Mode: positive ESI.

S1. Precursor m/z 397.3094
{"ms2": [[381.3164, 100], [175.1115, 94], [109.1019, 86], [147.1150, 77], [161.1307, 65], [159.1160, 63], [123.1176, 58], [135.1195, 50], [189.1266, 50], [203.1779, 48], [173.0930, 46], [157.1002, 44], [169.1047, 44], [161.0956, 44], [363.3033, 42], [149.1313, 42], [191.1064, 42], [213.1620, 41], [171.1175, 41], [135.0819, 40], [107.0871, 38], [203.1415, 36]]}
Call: Ion formula C27H41O2+; adduct and structure open. RT 339 s.

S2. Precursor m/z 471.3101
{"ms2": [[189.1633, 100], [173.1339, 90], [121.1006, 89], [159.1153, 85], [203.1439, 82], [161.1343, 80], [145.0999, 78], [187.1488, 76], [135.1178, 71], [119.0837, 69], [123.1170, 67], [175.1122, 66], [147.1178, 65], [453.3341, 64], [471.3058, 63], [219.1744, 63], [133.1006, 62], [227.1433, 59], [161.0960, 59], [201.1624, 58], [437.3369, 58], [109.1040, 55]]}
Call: Ion formula C29H43O5+; adduct and structure open. RT 346 s.

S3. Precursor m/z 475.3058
{"ms2": [[179.1065, 100, "C11H15O2+"], [303.2283, 33], [215.1410, 29], [189.1635, 25, "C14H21+"], [187.1481, 25, "C14H19+"], [473.3449, 25], [161.0954, 24, "C11H13O+"], [175.1485, 22, "C13H19+"], [133.0998, 21], [121.1011, 16], [123.1165, 15, "C9H15+"], [147.1157, 15], [149.1323, 15, "C11H17+"], [191.1784, 15, "C14H23+"], [161.1320, 15, "C12H17+"], [173.0959, 14, "C12H13O+"], [95.0856, 13, "C7H11+"], [189.1264, 12, "C13H17O+"], [135.1149, 12], [285.2204, 12, "C20H29O+"], [109.1016, 11, "C8H13+"], [171.1166, 11, "C13H15+"]]}
Call: Best ion formula, uncertain: C28H43O6+. A better scan would help confirm this. RT 382 s.
Structure candidates for C28H42O6 [M+H]+, most likely first: Ambruticin, CCC1OC(C(C)=CC(C)C=CC2C(C)C2C=CC2OC(CC(=O)O)CC(O)C2O)CC=C1C (33%); something else (67%)

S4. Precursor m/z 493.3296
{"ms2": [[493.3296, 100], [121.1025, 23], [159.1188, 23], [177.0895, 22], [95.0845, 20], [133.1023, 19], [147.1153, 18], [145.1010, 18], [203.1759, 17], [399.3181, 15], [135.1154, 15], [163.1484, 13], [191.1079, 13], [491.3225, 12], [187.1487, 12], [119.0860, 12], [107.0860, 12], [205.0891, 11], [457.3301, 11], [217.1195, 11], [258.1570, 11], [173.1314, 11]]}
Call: Best ion formula, uncertain: C30H46NaO4+. This ion alone may not settle the call. RT 369 s.

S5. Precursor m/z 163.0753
{"ms2": [[105.0326, 100, "C7H5O+"], [121.0641, 21, "C8H9O+"], [131.0511, 20], [146.0731, 20, "C10H10O+•"], [105.0685, 12], [128.0648, 9], [161.1030, 9], [103.0564, 9], [117.0745, 8], [106.0351, 7], [147.0733, 6], [155.0577, 6], [145.0625, 6], [133.1008, 5], [163.0788, 5], [102.0491, 5], [133.0618, 4], [109.0261, 4]]}
Call: Ion C10H11O2+, likely [M+H]+ of C10H10O2; structure open. A better scan would help confirm this. RT 374 s.
Structure candidates for C10H10O2 [M+H]+, most likely first: Benzoylacetone, CC(=O)CC(=O)c1ccccc1 (31%); CCC=Cc1ccc2ooc2c1 (15%); 1-(7-methoxycyclohepta-1,3,4,6-tetraen-1-yl)ethanone, COC1=CC=C=CC=C1C(C)=O (4%); something else (50%)

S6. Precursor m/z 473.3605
{"ms2": [[193.1583, 100, "C13H21O+"], [437.3406, 89, "C30H45O2+"], [471.3463, 72], [189.1639, 61, "C14H21+"], [455.3530, 50, "C30H47O3+"], [175.1461, 50], [215.1426, 46, "C15H19O+"], [133.1025, 46], [109.1010, 44, "C8H13+"], [187.1467, 42], [149.1327, 42, "C11H17+"], [121.1012, 40], [161.1327, 39, "C12H17+"], [203.1784, 37, "C15H23+"], [147.1168, 36], [201.1615, 32], [473.3575, 31, "C30H49O4+ (precursor)"], [145.1012, 30], [159.1165, 29, "C12H15+"], [203.1451, 28], [161.0977, 27], [247.1689, 25, "C16H23O2+"]]}
Call: Ion C30H49O4+, likely [M+H]+ of C30H48O4; structure open. RT 354 s.

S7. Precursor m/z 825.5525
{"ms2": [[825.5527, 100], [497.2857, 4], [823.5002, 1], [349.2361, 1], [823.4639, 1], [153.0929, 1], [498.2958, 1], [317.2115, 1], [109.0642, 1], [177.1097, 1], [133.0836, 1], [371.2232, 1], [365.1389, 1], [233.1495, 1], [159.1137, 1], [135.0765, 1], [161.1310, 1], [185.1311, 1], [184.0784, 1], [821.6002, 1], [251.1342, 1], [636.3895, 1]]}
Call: Best ion formula, uncertain: C40H82NaO15+. This ion alone may not settle the call. RT 381 s.

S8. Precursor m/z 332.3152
{"ms2": [[296.2948, 100, "C19H38NO+"], [284.2966, 58], [278.2835, 54, "C19H36N+"], [314.3058, 44, "C19H40NO2+"], [266.2845, 26, "C18H36N+"], [268.3011, 26], [297.2961, 23], [107.0875, 21], [332.3144, 12, "C19H42NO3+ (precursor)"], [270.2815, 11], [95.0886, 9], [254.2938, 8], [269.3069, 8], [97.1018, 7, "C7H13+"], [279.2677, 7, "C19H35O+"], [267.2882, 7], [279.2908, 7], [137.1303, 7], [125.1364, 6], [315.3099, 6], [179.0343, 6], [187.1451, 6]]}
Call: Best ion formula, uncertain: C19H42NO3+. A better scan would help confirm this. RT 348 s.

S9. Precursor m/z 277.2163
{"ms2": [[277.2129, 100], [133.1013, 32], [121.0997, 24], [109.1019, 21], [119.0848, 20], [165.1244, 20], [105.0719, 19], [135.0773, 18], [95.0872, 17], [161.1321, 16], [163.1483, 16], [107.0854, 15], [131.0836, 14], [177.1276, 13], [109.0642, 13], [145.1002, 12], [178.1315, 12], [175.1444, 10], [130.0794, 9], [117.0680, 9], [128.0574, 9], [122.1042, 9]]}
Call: Low-mass fragments fit 163.1483 C12H19+, 161.1321 C12H17+, 119.0848 C9H11+, 107.0854 C8H11+. No formula scored well. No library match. RT 380 s.

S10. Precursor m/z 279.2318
{"ms2": [[95.0857, 100, "C7H11+"], [109.1005, 65, "C8H13+"], [107.0864, 27, "C8H11+"], [131.0865, 27], [109.0653, 27, "C7H9O+"], [105.0705, 22, "C8H9+"], [173.1311, 18], [149.1280, 17], [119.0834, 15], [96.0871, 15], [279.2340, 15, "C18H31O2+ (precursor)"], [123.1183, 13], [159.1152, 13], [147.1158, 12], [135.1181, 11], [224.1240, 11], [149.0933, 11], [188.1514, 10], [121.0673, 9], [145.1022, 8], [161.1301, 8], [136.1185, 8]]}
Call: Ion formula C18H31O2+; adduct and structure open. A better scan would help confirm this. RT 363 s.

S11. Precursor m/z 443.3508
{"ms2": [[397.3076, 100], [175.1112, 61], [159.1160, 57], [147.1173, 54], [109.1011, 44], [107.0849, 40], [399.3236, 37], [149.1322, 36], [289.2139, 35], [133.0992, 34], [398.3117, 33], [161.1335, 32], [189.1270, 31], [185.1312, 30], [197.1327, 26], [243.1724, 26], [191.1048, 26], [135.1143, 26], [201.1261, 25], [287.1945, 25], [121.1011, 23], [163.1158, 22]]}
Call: Ion formula C29H47O3+; adduct and structure open. RT 341 s.

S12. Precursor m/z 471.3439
{"ms2": [[385.2725, 100, "C25H37O3+"], [161.1333, 56, "C12H17+"], [203.1783, 54, "C15H23+"], [109.1015, 53, "C8H13+"], [471.3440, 48, "C30H47O4+ (precursor)"], [233.1555, 43], [135.1174, 41, "C10H15+"], [187.1478, 41, "C14H19+"], [121.0999, 39], [123.1196, 38], [175.1114, 38, "C12H15O+"], [201.1622, 35], [189.1264, 34, "C13H17O+"], [161.0954, 34, "C11H13O+"], [95.0860, 33, "C7H11+"], [455.3490, 32], [147.1163, 31], [203.1407, 31], [201.1299, 30], [137.0967, 30, "C9H13O+"], [453.3354, 30, "C30H45O3+"], [135.0791, 30]]}
Call: Best ion formula, uncertain: C30H47O4+. RT 347 s.

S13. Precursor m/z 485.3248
{"ms2": [[485.3286, 100, "C30H45O5+ (precursor)"], [175.1469, 32], [467.3159, 26, "C30H43O4+"], [427.3178, 22], [235.1694, 22, "C15H23O2+"], [135.1179, 21], [173.1315, 20], [133.1012, 20], [189.1643, 20, "C14H21+"], [159.1166, 19, "C12H15+"], [147.1167, 19], [203.1055, 18, "C13H15O2+"], [121.1023, 17], [215.1445, 17], [203.1787, 17, "C15H23+"], [203.1422, 16, "C14H19O+"], [109.1018, 16, "C8H13+"], [201.1639, 16, "C15H21+"], [185.1302, 16], [107.0875, 16], [229.1216, 15, "C15H17O2+"], [131.0856, 13, "C10H11+"]]}
Call: Ion formula C30H45O5+; adduct and structure open. RT 347 s.

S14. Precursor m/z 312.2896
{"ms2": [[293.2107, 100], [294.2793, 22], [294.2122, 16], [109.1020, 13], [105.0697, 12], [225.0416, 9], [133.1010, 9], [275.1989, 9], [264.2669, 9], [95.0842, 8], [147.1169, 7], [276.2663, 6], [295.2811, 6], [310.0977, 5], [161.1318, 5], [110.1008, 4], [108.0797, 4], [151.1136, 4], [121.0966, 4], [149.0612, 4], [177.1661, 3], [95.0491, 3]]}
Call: Ion formula C19H38NO2+; adduct and structure open. Some main peaks are unassigned, so the spectrum may be mixed. RT 340 s.

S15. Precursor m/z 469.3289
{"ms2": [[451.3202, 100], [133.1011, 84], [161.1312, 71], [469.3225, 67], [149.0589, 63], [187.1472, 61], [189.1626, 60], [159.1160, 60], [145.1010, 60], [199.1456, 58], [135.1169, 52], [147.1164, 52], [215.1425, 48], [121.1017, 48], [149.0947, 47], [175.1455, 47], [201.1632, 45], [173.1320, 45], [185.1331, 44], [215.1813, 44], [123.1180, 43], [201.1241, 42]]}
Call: Neutral losses: H2O to 451.3202. Low-mass fragments fit 159.1160 C12H15+, 135.1169 C10H15+. No formula scored well. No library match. RT 343 s.

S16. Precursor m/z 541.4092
{"ms2": [[469.3663, 100, "C31H49O3+"], [487.3785, 55, "C31H51O4+"], [451.3552, 38, "C31H47O2+"], [135.1159, 30, "C10H15+"], [147.1163, 24], [187.1479, 22, "C14H19+"], [470.3719, 22], [452.3566, 21], [131.0875, 19], [343.2615, 17], [189.1625, 17], [133.0991, 16], [173.1315, 16], [121.0994, 16], [159.1160, 15, "C12H15+"], [107.0844, 15, "C8H11+"], [488.3832, 15], [175.1492, 14], [145.1015, 13], [525.3202, 12], [171.1133, 12], [157.0993, 12]]}
Call: Ion formula C31H57O7+; adduct and structure open. A better scan would help confirm this. RT 360 s.

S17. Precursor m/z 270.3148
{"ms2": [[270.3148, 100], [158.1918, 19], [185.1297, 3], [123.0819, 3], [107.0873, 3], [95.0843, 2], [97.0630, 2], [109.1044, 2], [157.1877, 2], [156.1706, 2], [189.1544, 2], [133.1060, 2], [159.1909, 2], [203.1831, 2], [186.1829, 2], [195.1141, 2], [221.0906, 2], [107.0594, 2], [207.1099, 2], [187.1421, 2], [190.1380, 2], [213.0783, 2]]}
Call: Best ion formula, uncertain: C18H40N+. RT 346 s.

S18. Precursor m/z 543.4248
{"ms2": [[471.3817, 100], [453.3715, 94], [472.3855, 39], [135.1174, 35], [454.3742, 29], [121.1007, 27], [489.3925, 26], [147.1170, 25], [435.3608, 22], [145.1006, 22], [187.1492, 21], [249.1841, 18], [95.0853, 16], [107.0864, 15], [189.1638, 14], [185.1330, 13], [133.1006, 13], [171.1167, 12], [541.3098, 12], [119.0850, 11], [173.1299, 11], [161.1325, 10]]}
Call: Neutral losses: 3 H2O to 489.3925. Low-mass fragments fit 171.1167 C13H15+, 161.1325 C12H17+, 135.1174 C10H15+, 119.0850 C9H11+, 95.0853 C7H11+. No formula scored well. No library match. RT 351 s.

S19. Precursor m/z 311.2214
{"ms2": [[293.2121, 100, "C18H29O3+"], [107.0849, 24, "C8H11+"], [249.2585, 21], [109.1004, 18, "C8H13+"], [123.1196, 18], [119.0885, 15], [294.2102, 15], [147.1175, 15], [159.1160, 15, "C12H15+"], [121.0990, 12], [133.1001, 11], [175.1517, 10], [165.1631, 10, "C12H21+"], [189.1225, 10], [295.2216, 10], [149.1355, 9], [164.1020, 9], [231.2110, 9, "C17H27+"], [260.1219, 8], [160.0863, 8], [203.1413, 8], [145.1044, 7]]}
Call: Ion C18H31O4+, likely [M+H]+ of C18H30O4; structure open. RT 352 s.

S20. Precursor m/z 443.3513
{"ms2": [[135.1176, 100, "C10H15+"], [189.1622, 79], [407.3336, 74], [443.3526, 73, "C29H47O3+ (precursor)"], [191.1786, 73, "C14H23+"], [107.0853, 65, "C8H11+"], [161.1320, 63, "C12H17+"], [133.1008, 57], [203.1817, 56], [425.3432, 54, "C29H45O2+"], [95.0871, 52], [175.1482, 51, "C13H19+"], [121.0995, 50], [109.1007, 46, "C8H13+"], [203.1443, 45], [157.1026, 42], [147.1168, 41], [159.1125, 40], [441.3347, 40], [215.1429, 40, "C15H19O+"], [217.1580, 39, "C15H21O+"], [119.0854, 37, "C9H11+"]]}
Call: Best ion formula, uncertain: C29H47O3+. A better scan would help confirm this. RT 391 s.

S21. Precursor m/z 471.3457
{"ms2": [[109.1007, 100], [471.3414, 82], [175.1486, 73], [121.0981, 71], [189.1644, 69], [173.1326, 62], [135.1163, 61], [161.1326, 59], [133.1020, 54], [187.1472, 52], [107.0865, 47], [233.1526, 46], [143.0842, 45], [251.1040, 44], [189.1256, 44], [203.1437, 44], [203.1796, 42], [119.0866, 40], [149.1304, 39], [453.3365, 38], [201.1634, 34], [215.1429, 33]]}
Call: Neutral losses: H2O to 453.3365. Low-mass fragments fit 161.1326 C12H17+, 135.1163 C10H15+, 109.1007 C8H13+. No formula scored well. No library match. RT 379 s.

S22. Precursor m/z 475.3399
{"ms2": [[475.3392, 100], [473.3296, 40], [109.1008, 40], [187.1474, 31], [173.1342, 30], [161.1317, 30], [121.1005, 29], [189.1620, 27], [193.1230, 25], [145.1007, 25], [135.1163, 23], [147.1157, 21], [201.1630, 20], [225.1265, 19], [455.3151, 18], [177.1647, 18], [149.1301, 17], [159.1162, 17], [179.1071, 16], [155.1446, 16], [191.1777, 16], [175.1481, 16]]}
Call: Ion formula C29H47O5+; adduct and structure open. RT 365 s.

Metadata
Species: Atta texana
MS platform: maXis
Material: fungus garden
Extract: dichloromethane-methanol (2:1)
Method: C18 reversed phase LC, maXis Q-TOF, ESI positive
Setting: fungus garden layer C
Project: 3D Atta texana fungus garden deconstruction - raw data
